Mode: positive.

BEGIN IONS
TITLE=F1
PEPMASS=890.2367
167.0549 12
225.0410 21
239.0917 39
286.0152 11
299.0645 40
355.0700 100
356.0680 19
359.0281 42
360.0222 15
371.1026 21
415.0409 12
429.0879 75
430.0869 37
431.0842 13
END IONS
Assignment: Reads as siloxane background ion. Retention 388 s.

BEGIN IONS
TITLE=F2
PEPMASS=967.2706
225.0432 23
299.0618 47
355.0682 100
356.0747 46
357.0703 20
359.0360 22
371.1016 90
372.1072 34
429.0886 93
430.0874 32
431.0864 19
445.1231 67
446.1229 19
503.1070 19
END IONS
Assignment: Reads as siloxane background ion. Retention 389 s.

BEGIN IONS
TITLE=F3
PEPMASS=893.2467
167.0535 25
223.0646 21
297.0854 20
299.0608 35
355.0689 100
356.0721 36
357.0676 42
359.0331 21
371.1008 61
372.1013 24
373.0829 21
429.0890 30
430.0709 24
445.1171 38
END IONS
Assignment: Reads as siloxane background ion. A better scan would help confirm this. Retention 399 s.

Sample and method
Sample origin: Homo sapiens
Mass spectrometer: maXis
Run type: standard
Data set: DrugMetabolism
Keywords: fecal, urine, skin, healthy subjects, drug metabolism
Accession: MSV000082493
